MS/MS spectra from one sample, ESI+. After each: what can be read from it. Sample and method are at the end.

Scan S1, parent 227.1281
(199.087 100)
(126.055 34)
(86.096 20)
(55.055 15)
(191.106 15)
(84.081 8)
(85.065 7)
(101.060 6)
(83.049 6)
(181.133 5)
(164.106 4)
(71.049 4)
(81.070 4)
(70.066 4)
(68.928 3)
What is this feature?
Precursor loses 2 H2O to 191.106. Fragments with one fitting formula: 101.060 C5H9O2+, 86.096 C5H12N+, 85.065 C5H9O+, 84.081 C5H10N+, 83.049 C5H7O+, 55.055 C4H7+. Formula: undetermined. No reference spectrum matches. Eluted at 2.6 min.

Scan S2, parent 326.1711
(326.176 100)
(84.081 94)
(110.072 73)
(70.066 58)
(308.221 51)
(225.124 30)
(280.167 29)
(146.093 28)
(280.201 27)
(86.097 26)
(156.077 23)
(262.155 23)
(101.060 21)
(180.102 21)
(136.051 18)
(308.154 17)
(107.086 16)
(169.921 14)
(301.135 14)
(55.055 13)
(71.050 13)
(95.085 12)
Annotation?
C15H24N3O5+; most likely C15H23N3O5 as [M+H]+. No structure assigned. A better scan would help confirm this. (p = 0.72). Eluted at 2.6 min.
Annotated peaks: 55.055: C4H7+ | 70.066: C4H8N+ | 71.050: C4H7O+ | 84.081: C5H10N+ | 86.097: C5H12N+ | 95.085: C7H11+ | 101.060: C5H9O2+ | 107.086: C8H11+ | 110.072: C5H8N3+ | 136.051: C6H6N3O+ | 146.093: C5H12N3O2+ | 156.077: C6H10N3O2+ | 180.102: C10H14NO2+ | 262.155: C14H20N3O2+

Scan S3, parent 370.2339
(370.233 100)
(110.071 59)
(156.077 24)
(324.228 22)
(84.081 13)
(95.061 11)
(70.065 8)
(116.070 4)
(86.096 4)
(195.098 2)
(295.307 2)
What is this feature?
Best ion formula, uncertain: C18H32N3O5+. Class: Carboxylic acids and derivatives. (p = 0.84). Eluted at 2.6 min.
Annotated peaks: 70.065: C4H8N+ | 84.081: C5H10N+ | 86.096: C5H12N+ | 95.061: C5H7N2+ | 110.071: C5H8N3+ | 116.070: C5H10NO2+ | 156.077: C6H10N3O2+ | 195.098: C6H15N2O5+ | 324.228: C17H30N3O3+ | 370.233: C18H32N3O5+ precursor

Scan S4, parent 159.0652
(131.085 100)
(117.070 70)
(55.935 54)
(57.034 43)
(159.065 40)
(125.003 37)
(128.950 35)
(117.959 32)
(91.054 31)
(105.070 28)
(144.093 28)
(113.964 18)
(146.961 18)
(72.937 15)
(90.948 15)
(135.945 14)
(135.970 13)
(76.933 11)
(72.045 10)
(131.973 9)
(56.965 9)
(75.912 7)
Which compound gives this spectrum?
Best ion formula, uncertain: C7H11O4+. A better scan would help confirm this. Eluted at 2.6 min.

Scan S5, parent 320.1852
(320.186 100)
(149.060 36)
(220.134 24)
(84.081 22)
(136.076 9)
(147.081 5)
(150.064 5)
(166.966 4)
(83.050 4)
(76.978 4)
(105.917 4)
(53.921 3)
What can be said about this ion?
C18H26NO4+; most likely C18H25NO4 as [M+H]+. No structure assigned. A better scan would help confirm this. (p = 0.75). Eluted at 2.6 min.
Annotated peaks: 83.050: C5H7O+ | 84.081: C5H10N+ | 136.076: C8H10NO+ | 147.081: C10H11O+ | 149.060: C9H9O2+ | 320.186: C18H26NO4+ precursor

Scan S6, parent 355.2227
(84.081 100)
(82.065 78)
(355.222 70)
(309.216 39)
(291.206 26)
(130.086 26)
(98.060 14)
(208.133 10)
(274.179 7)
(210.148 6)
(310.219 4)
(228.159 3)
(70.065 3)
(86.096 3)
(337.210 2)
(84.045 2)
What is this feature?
Best ion formula, uncertain: C18H31N2O5+. A better scan would help confirm this. (p = 0.82). Eluted at 2.6 min.
Annotated peaks: 82.065: C5H8N+ | 84.081: C5H10N+ | 98.060: C5H8NO+ | 130.086: C6H12NO2+ | 208.133: C12H18NO2+ | 210.148: C12H20NO2+ | 274.179: C17H24NO2+ | 291.206: C17H27N2O2+ | 309.216: C17H29N2O3+ | 355.222: C18H31N2O5+ precursor

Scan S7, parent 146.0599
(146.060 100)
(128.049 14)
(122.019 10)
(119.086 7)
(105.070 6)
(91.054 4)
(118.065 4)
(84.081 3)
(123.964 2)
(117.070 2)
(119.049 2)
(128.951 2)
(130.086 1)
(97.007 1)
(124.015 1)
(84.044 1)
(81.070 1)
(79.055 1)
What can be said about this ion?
Composition C9H8NO+; not identified further. Eluted at 2.6 min.

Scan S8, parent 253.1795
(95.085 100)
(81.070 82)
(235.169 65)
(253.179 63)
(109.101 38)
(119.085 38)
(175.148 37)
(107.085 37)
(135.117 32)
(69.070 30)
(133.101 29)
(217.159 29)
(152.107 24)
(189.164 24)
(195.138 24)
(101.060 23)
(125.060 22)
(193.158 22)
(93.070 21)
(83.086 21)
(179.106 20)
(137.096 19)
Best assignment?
Precursor loses H2O to 235.169, 2 H2O to 217.159, C2H4O2 to 193.158, CH2O2 + H2O to 189.164. Fragments with one fitting formula: 137.096 C9H13O+, 135.117 C10H15+, 133.101 C10H13+, 125.060 C7H9O2+, 119.085 C9H11+, 109.101 C8H13+, 107.085 C8H11+, 101.060 C5H9O2+, 95.085 C7H11+, 93.070 C7H9+, 83.086 C6H11+, 81.070 C6H9+, 69.070 C5H9+. Formula: undetermined. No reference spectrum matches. Eluted at 2.6 min.

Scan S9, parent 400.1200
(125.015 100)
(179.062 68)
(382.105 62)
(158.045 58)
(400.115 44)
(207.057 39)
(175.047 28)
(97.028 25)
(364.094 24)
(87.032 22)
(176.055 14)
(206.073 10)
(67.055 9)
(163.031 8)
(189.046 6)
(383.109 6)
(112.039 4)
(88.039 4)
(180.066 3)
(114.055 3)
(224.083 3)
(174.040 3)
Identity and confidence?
Best ion formula, uncertain: C15H23NNaO10+. This ion alone may not settle the call. Eluted at 2.6 min.

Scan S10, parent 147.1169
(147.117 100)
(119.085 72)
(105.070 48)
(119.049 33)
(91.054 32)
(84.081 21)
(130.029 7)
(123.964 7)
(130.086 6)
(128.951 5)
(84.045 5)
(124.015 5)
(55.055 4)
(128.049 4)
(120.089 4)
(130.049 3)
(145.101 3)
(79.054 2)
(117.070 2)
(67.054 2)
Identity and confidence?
Precursor loses C2H4 to 119.085, C3H6 to 105.070, C4H8 to 91.054. Fragments with one fitting formula: 119.085 C9H11+, 105.070 C8H9+, 91.054 C7H7+, 55.055 C4H7+. Formula: undetermined. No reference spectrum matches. Eluted at 2.6 min.

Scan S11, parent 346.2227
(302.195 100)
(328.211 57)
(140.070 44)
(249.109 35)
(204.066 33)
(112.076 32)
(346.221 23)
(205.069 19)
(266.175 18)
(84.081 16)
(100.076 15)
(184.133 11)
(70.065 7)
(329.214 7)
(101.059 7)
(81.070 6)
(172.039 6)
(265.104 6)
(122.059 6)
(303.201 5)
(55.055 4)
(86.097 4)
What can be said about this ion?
Best ion formula, uncertain: C17H32NO6+. A better scan would help confirm this. (p = 0.65). Eluted at 2.6 min.
Annotated peaks: 55.055: C4H7+ | 70.065: C4H8N+ | 81.070: C6H9+ | 84.081: C5H10N+ | 86.097: C5H12N+ | 100.076: C5H10NO+ | 101.059: C5H9O2+ | 112.076: C6H10NO+ | 122.059: C7H8NO+ | 140.070: C7H10NO2+ | 184.133: C10H18NO2+ | 266.175: C15H24NO3+ | 302.195: C15H28NO5+ | 328.211: C17H30NO5+ | 346.221: C17H32NO6+ precursor

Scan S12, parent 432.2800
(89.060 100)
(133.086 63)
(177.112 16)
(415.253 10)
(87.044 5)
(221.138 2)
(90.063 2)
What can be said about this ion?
[M+NH4]+ of C18H38O10, probably Nonaethylene glycol, OCCOCCOCCOCCOCCOCCOCCOCCOCCO. (p = 0.88). Eluted at 2.6 min.
Annotated peaks: 87.044: C4H7O2+ | 89.060: C4H9O2+ from *CCOCCO | 133.086: C6H13O3+ from *CCOCCOCCO | 177.112: C8H17O4+ from *CCOCCOCCOCCO | 415.253: C18H39O10+
Ranked candidates for C18H38O10 [M+NH4]+: Nonaethylene glycol, OCCOCCOCCOCCOCCOCCOCCOCCOCCO, p=88% | none of these, p=12%

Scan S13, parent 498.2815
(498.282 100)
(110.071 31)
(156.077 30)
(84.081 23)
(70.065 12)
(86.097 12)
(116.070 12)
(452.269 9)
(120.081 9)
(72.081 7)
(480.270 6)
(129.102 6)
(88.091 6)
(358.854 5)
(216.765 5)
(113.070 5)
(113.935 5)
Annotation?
Best ion formula, uncertain: C24H40N3O8+. A better scan would help confirm this. (p = 0.65). Eluted at 2.7 min.
Annotated peaks: 70.065: C4H8N+ | 72.081: C4H10N+ | 84.081: C5H10N+ | 86.097: C5H12N+ | 110.071: C5H8N3+ | 113.070: C5H9N2O+ | 116.070: C5H10NO2+ | 120.081: C8H10N+ | 129.102: C6H13N2O+ | 156.077: C6H10N3O2+ | 480.270: C24H38N3O7+ | 498.282: C24H40N3O8+ precursor

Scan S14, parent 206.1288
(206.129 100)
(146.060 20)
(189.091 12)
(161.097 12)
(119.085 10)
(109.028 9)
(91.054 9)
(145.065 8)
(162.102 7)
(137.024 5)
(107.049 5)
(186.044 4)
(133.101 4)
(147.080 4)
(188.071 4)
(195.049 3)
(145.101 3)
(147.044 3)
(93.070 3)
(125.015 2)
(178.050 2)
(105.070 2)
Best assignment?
Best ion formula, uncertain: C11H16N3O+. This spectrum alone may not be enough to confirm it. (p = 0.72). Eluted at 2.7 min.
Annotated peaks: 91.054: C7H7+ | 93.070: C7H9+ | 105.070: C8H9+ | 107.049: C7H7O+ | 119.085: C9H11+ | 133.101: C10H13+ | 145.065: C10H9O+ | 146.060: C9H8NO+ | 147.080: C10H11O+ | 162.102: C9H12N3+ | 206.129: C11H16N3O+ precursor
Ranked candidates for C11H15N3O [M+H]+: 2-(2-amino-5,6-dimethylbenzimidazol-1-yl)ethanol, Cc1cc2nc(N)n(CCO)c2cc1C, p=41% | none of these, p=59%

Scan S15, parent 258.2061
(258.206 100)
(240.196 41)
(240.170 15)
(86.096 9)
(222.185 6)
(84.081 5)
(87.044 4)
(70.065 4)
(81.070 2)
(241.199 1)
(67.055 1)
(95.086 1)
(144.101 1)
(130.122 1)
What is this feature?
C14H28NO3+; most likely C14H27NO3 as [M+H]+. No structure assigned. (p = 0.72). Eluted at 2.7 min.
Annotated peaks: 70.065: C4H8N+ | 81.070: C6H9+ | 84.081: C5H10N+ | 86.096: C5H12N+ | 87.044: C4H7O2+ | 222.185: C14H24NO+ | 240.196: C14H26NO2+ | 258.206: C14H28NO3+ precursor
Ranked candidates for C14H27NO3 [M+H]+: CC1NC(CCCCCCCC(=O)O)CCC1O, p=13% | none of these, p=87%

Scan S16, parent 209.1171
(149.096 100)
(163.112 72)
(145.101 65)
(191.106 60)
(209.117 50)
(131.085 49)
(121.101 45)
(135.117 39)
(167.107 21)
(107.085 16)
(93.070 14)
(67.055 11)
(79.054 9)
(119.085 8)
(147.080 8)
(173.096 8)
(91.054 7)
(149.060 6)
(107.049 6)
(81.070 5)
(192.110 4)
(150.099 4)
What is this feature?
Tentatively 12-hydroxyjasmonic acid, O=C(O)CC1CCC(=O)C1CC=CCCO or a related isomer (C12H18O4, [M+H-H2O]+). (p = 0.63). Eluted at 2.7 min.
Annotated peaks: 67.055: C5H7+ | 79.054: C6H7+ | 81.070: C6H9+ | 91.054: C7H7+ | 93.070: C7H9+ | 107.049: C7H7O+ | 107.085: C8H11+ | 119.085: C9H11+ | 121.101: C9H13+ | 131.085: C10H11+ | 135.117: C10H15+ | 145.101: C11H13+ | 147.080: C10H11O+ | 149.060: C9H9O2+ | 149.096: C10H13O+ | 163.112: C11H15O+ | 167.107: C10H15O2+ | 173.096: C12H13O+ | 191.106: C12H15O2+ | 209.117: C12H17O3+ precursor
Ranked candidates for C12H18O4 [M+H-H2O]+: 12-hydroxyjasmonic acid, O=C(O)CC1CCC(=O)C1CC=CCCO, p=22% | 4'-hydroxyjasmonic acid, CC(O)C=CCC1C(=O)CCC1CC(=O)O, p=6% | none of these, p=72%

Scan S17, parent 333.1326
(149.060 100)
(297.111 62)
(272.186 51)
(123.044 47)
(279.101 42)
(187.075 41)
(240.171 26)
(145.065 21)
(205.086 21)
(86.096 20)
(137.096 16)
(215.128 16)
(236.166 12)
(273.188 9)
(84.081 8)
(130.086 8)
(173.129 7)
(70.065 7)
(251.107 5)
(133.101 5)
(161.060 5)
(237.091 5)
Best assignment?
Precursor loses 2 H2O to 297.111, 3 H2O to 279.101, C6H10O4 to 187.075. Fragments with one fitting formula: 173.129 C8H17N2O2+, 137.096 C9H13O+, 130.086 C6H12NO2+, 123.044 C7H7O2+, 86.096 C5H12N+, 84.081 C5H10N+, 70.065 C4H8N+. Formula: undetermined. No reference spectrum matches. Eluted at 2.7 min.

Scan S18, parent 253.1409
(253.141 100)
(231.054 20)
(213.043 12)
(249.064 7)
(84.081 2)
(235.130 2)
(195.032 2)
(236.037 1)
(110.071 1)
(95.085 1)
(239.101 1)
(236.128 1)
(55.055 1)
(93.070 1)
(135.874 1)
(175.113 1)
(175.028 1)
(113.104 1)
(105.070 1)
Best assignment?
Precursor loses H2O to 235.130. Fragments with one fitting formula: 110.071 C5H8N3+, 95.085 C7H11+, 84.081 C5H10N+. Formula: undetermined. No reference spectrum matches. Eluted at 2.7 min.

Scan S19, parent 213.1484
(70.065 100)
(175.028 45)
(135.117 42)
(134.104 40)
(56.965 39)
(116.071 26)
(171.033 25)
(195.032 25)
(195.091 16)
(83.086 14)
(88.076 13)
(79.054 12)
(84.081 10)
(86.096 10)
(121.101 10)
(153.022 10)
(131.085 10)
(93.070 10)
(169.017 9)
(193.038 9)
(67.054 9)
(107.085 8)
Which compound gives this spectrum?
Fragments with one fitting formula: 135.117 C10H15+, 121.101 C9H13+, 107.085 C8H11+, 93.070 C7H9+, 83.086 C6H11+, 79.054 C6H7+, 67.054 C5H7+. Formula: undetermined. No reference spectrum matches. Eluted at 2.7 min.

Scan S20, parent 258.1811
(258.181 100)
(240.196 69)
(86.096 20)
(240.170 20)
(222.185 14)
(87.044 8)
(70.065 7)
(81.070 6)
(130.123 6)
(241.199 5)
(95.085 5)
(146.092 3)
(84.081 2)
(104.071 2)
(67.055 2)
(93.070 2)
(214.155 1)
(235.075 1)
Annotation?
Precursor loses H2O to 240.170. Fragments with one fitting formula: 130.123 C7H16NO+, 95.085 C7H11+, 87.044 C4H7O2+, 86.096 C5H12N+, 81.070 C6H9+, 70.065 C4H8N+. Formula: undetermined. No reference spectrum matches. Eluted at 2.7 min.

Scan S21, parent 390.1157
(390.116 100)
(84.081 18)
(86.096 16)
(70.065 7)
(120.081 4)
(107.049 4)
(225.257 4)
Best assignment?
Best ion formula, uncertain: C17H21NNaO8+. This ion alone may not settle the call. (p = 0.59). Eluted at 2.7 min.
Annotated peaks: 70.065: C4H8N+ | 84.081: C5H10N+ | 86.096: C5H12N+ | 107.049: C7H7O+ | 120.081: C8H10N+ | 390.116: C17H21NNaO8+ precursor

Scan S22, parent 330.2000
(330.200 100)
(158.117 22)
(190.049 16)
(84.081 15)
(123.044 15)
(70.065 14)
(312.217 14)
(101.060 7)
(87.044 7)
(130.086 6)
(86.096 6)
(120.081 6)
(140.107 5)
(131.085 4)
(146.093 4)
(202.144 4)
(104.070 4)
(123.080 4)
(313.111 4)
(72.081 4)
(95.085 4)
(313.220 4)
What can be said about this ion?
Fragments with one fitting formula: 158.117 C8H16NO2+, 131.085 C10H11+, 130.086 C6H12NO2+, 123.044 C7H7O2+, 120.081 C8H10N+, 104.070 C4H10NO2+, 101.060 C5H9O2+, 95.085 C7H11+, 87.044 C4H7O2+, 86.096 C5H12N+, 84.081 C5H10N+, 72.081 C4H10N+, 70.065 C4H8N+. Formula: undetermined. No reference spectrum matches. Eluted at 2.7 min.

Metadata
Sample origin: Mus musculus
Mass spectrometer: Q Exactive
Preparation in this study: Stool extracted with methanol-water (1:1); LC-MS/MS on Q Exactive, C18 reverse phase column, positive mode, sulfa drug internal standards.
Treatment: BBS (control)
Method: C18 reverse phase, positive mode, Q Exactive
Material: stool
Extract: methanol-water (1:1)
Latitude and longitude as deposited: 42.06 N, 87.67 W
Strain: C57BL/6N
Time: surgery
Sleep: sleep deprivation
Project: ONR Primary - Stool
Accession: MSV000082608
